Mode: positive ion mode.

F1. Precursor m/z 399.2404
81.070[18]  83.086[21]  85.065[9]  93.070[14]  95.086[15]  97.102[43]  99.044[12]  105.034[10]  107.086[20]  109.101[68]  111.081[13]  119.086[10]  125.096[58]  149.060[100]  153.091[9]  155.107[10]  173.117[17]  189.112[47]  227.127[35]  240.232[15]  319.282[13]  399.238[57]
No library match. No formula scored well. Fragments with one fitting formula: 173.117 C9H17O3+, 155.107 C9H15O2+, 125.096 C8H13O+, 119.086 C9H11+, 111.081 C7H11O+, 109.101 C8H13+, 107.086 C8H11+, 99.044 C5H7O2+, 97.102 C7H13+, 95.086 C7H11+, 93.070 C7H9+, 83.086 C6H11+, 81.070 C6H9+. Eluted at 4.4 min.

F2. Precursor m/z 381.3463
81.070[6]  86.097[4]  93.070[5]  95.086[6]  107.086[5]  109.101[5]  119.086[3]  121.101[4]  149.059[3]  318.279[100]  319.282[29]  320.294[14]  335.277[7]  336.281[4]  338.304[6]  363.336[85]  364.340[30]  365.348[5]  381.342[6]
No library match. Tentative formulas, best first: C23H45N2O2+ (score 0.84, explains 64%). Under C23H45N2O2+: fragments: 363.336 C23H43N2O+, 318.279 C21H36NO+, 109.101 C8H13+, 107.086 C8H11+, 95.086 C7H11+, 93.070 C7H9+, 81.070 C6H9+. Losses from the precursor: H2O to 363.336. Eluted at 4.4 min.

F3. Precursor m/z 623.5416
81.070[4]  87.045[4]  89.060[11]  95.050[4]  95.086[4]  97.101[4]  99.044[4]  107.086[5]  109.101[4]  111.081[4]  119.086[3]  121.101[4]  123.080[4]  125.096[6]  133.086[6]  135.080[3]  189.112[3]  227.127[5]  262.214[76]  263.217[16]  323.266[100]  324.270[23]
Best ion formula, uncertain: C34H72N4NaO4+. (p = 0.51). Eluted at 4.5 min.
Assigned peaks: 87.045 = C4H7O2+ | 107.086 = C8H11+ | 109.101 = C8H13+ | 125.096 = C8H13O+ | 262.214 = C15H29NNaO+

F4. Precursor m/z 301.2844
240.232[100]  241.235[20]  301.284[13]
[M+H]+ of C17H36N2O2; probably lauramidopropyl dimethylamine oxide, CCCCCCCCCCCC(=O)NCCC[N+](C)(C)[O-] or a near isomer. (p = 0.76). Eluted at 4.5 min.
Possible structures for C17H36N2O2 [M+H]+ (probability): lauramidopropyl dimethylamine oxide, CCCCCCCCCCCC(=O)NCCC[N+](C)(C)[O-], p=0.76 | something else, p=0.24
Assigned peaks: 240.232 = C15H30NO+ (loss of C2H7NO) | 301.284 = precursor

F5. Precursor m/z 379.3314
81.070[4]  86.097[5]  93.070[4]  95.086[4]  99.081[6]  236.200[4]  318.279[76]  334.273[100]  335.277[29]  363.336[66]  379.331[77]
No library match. Tentative formulas, best first: C23H43N2O2+ (score 0.72, explains 86%). The first would be C23H42N2O2 as [M+H]+. Under C23H43N2O2+: assigned ions: 334.273 C21H36NO2+, 318.279 C21H36NO+, 236.200 C15H26NO+, 99.081 C6H11O+, 86.097 C5H12N+. Losses from the precursor: C2H7N to 334.273. Eluted at 4.5 min.

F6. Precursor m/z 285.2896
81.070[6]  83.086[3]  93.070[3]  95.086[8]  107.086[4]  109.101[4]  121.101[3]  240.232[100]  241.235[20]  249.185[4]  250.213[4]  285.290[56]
[M+H]+ of C17H36N2O; probably N-[3-(Dimethylamino)propyl]dodecanamide, CCCCCCCCCCCC(=O)NCCCN(C)C or a near isomer. (p = 0.85). Eluted at 4.5 min.
Possible structures for C17H36N2O [M+H]+ (probability): N-[3-(Dimethylamino)propyl]dodecanamide, CCCCCCCCCCCC(=O)NCCCN(C)C, p=0.85 | something else, p=0.15
Assigned peaks: 81.070 = C6H9+ | 95.086 = C7H11+ | 109.101 = C8H13+ | 240.232 = C15H30NO+ (loss of C2H7N) | 285.290 = precursor

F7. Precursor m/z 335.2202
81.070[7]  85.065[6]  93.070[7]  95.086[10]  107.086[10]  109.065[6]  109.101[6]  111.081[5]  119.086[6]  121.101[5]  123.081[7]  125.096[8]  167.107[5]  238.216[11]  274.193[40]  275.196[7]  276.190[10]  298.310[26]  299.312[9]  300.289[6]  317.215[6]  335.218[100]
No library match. No formula scored well. Fragments with one fitting formula: 125.096 C8H13O+, 123.081 C8H11O+, 121.101 C9H13+, 119.086 C9H11+, 111.081 C7H11O+, 109.101 C8H13+, 109.065 C7H9O+, 107.086 C8H11+, 95.086 C7H11+, 93.070 C7H9+, 85.065 C5H9O+. Eluted at 4.5 min.

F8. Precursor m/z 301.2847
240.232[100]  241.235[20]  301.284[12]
[M+H]+ of C17H36N2O2; probably lauramidopropyl dimethylamine oxide, CCCCCCCCCCCC(=O)NCCC[N+](C)(C)[O-] or a near isomer. (p = 0.76). Eluted at 4.6 min.
Possible structures for C17H36N2O2 [M+H]+ (probability): lauramidopropyl dimethylamine oxide, CCCCCCCCCCCC(=O)NCCC[N+](C)(C)[O-], p=0.76 | something else, p=0.24
Assigned peaks: 240.232 = C15H30NO+ (loss of C2H7NO) | 301.284 = precursor

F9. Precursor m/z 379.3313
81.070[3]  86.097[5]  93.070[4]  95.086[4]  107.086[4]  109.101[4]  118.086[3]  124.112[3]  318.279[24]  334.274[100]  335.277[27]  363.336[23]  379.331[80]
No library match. Tentative formulas, best first: C23H43N2O2+ (score 0.67, explains 84%). The first would be C23H42N2O2 as [M+H]+. Under C23H43N2O2+: fragments: 334.274 C21H36NO2+, 318.279 C21H36NO+, 86.097 C5H12N+. Losses from the precursor: C2H7N to 334.274. Eluted at 4.6 min.

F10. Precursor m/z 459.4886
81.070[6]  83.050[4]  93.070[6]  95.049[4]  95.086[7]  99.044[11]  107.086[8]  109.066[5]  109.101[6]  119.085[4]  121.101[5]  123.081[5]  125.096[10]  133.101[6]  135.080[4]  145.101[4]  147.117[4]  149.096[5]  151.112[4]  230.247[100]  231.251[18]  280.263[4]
Best ion formula, uncertain: C28H63N2O2+. (p = 0.78). Eluted at 4.6 min.
Assigned peaks: 81.070 = C6H9+ | 83.050 = C5H7O+ | 93.070 = C7H9+ | 95.086 = C7H11+ | 107.086 = C8H11+ | 109.101 = C8H13+ | 121.101 = C9H13+ | 125.096 = C8H13O+ | 230.247 = C14H32NO+

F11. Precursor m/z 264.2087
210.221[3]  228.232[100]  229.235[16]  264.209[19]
Best ion formula, uncertain: C14H31ClNO+. (p = 0.57). Eluted at 4.6 min.
Assigned peaks: 228.232 = C14H30NO+ (loss of HCl) | 264.209 = precursor

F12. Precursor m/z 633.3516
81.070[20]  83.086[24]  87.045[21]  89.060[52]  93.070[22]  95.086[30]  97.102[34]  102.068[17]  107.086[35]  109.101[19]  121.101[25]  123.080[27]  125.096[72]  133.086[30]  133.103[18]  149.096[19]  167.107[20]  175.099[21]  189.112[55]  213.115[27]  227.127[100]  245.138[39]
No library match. No formula scored well. Fragments with one fitting formula: 149.096 C10H13O+, 133.086 C6H13O3+, 125.096 C8H13O+, 123.080 C8H11O+, 121.101 C9H13+, 109.101 C8H13+, 107.086 C8H11+, 97.102 C7H13+, 95.086 C7H11+, 93.070 C7H9+, 89.060 C4H9O2+. Commonly read as 133.086 (polyethylene glycol unit), 89.060 (polyethylene glycol unit), though other structures fit. Eluted at 4.6 min.

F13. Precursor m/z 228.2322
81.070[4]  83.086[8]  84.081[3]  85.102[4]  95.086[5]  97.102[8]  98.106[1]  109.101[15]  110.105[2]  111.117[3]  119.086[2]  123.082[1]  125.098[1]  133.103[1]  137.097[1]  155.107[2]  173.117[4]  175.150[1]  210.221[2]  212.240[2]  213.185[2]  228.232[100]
Ion C14H30NO+, likely [M+H]+ of C14H29NO; structure open. (p = 0.80). Eluted at 4.6 min.
Assigned peaks: 81.070 = C6H9+ | 83.086 = C6H11+ | 84.081 = C5H10N+ | 85.102 = C6H13+ | 95.086 = C7H11+ | 97.102 = C7H13+ | 109.101 = C8H13+ | 111.117 = C8H15+ | 210.221 = C14H28N+ (loss of H2O) | 228.232 = precursor

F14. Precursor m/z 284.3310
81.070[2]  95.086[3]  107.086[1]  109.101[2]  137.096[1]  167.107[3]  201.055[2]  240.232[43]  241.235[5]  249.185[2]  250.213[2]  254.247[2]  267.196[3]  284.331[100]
Best ion formula, uncertain: C19H42N+. A better scan would help confirm this. Eluted at 4.6 min.

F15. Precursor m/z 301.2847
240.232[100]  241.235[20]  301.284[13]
[M+H]+ of C17H36N2O2; probably lauramidopropyl dimethylamine oxide, CCCCCCCCCCCC(=O)NCCC[N+](C)(C)[O-] or a near isomer. (p = 0.76). Eluted at 4.7 min.
Possible structures for C17H36N2O2 [M+H]+ (probability): lauramidopropyl dimethylamine oxide, CCCCCCCCCCCC(=O)NCCC[N+](C)(C)[O-], p=0.76 | something else, p=0.24
Assigned peaks: 240.232 = C15H30NO+ (loss of C2H7NO) | 301.284 = precursor

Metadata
Listed for the study as a whole: Homo sapiens, environmental samples
Acquired on: Orbitrap (Q-Exactive)
Preparation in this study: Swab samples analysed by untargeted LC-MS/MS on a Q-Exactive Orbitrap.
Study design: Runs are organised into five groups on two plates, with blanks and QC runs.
Sample: material: swab
